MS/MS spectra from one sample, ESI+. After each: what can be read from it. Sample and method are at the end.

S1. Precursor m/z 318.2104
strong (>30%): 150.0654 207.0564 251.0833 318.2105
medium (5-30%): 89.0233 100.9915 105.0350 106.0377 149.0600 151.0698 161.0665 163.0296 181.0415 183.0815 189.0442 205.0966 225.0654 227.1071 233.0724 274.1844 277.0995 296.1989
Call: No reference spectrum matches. No formula scored well. Low-mass fragments fit 89.0233 C3H5O3+. Elutes at 7.5 min.

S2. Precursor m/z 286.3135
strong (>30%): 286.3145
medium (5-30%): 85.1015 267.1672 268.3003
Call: C18H40NO+; most likely C18H39NO as [M+H]+. No structure assigned. Elutes at 7.8 min.
Ranked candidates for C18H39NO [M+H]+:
- 19% 2-(ethylamino)hexadecan-1-ol, CCCCCCCCCCCCCCC(CO)NCC
- 81% something else
Annotated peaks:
- 286.3145: C18H40NO+ (precursor)
- 268.3003: C18H38N+ (loss of H2O)
- 85.1015: C6H13+

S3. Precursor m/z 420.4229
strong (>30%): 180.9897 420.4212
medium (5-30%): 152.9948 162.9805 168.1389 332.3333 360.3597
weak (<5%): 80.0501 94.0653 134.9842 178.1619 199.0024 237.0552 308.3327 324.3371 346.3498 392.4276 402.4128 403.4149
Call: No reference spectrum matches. No formula scored well. Neutral losses: H2O to 402.4128. Low-mass fragments fit 80.0501 C5H6N+. Elutes at 10.6 min.

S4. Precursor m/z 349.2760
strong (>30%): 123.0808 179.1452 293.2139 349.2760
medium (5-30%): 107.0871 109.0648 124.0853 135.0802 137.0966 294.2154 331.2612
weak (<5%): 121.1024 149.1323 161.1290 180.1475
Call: C22H37O3+; most likely C22H36O3 as [M+H]+. No structure assigned. Elutes at 8.1 min.
Ranked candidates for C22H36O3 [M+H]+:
- 38% 12,15-Epoxy-13,14-dimethyleicosa-10,12,14-trienoic acid, CCCCCc1oc(C=CCCCCCCCCC(=O)O)c(C)c1C
- 62% something else
Annotated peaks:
- 349.2760: C22H37O3+ (precursor)
- 293.2139: C18H29O3+ (loss of C4H8)
- 179.1452: C12H19O+
- 149.1323: C11H17+
- 137.0966: C9H13O+
- 135.0802: C9H11O+
- 123.0808: C8H11O+
- 121.1024: C9H13+
- 109.0648: C7H9O+
- 107.0871: C8H11+

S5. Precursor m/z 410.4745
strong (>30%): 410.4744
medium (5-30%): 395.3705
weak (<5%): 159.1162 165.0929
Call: Tentative composition C28H60N+. Elutes at 8.7 min.

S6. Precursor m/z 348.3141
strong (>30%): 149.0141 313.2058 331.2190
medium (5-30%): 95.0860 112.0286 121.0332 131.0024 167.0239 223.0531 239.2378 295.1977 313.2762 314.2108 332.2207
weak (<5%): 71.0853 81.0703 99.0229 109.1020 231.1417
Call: C19H42NO4+; most likely C19H38O4 as [M+NH4]+. No structure assigned. Much of the strong signal is not assigned to this ion. Elutes at 8.0 min.

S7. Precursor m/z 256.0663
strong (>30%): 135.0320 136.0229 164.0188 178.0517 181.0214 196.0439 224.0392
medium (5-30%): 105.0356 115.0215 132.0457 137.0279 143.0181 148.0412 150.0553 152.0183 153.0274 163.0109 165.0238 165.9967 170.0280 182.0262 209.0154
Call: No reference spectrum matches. Formula candidates: C11H14NO4S+, score 0.55. The first would be C11H13NO4S as [M+H]+. If C11H14NO4S+: assigned ions: 224.0392 C10H10NO3S+, 196.0439 C9H10NO2S+, 178.0517 C9H8NO3+, 170.0280 C7H8NO2S+, 165.9967 C7H4NO2S+, 164.0188 C8H6NOS+, 152.0183 C7H6NOS+, 150.0553 C8H8NO2+, 148.0412 C8H6NO2+, 143.0181 C6H7O2S+, 136.0229 C7H6NS+, 132.0457 C8H6NO+, 115.0215 C5H7OS+. Neutral losses: CH4O to 224.0392, C2H4O2 to 196.0439. Elutes at 3.8 min.

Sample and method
Sample origin: Homo sapiens
Instrument: maXis
Preparation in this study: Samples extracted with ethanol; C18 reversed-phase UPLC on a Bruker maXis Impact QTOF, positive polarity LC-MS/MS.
Sample metadata: clinical group: healthy late preterm infant; material: feces; method: C18 RP-UPLC maXis Impact positive mode
MassIVE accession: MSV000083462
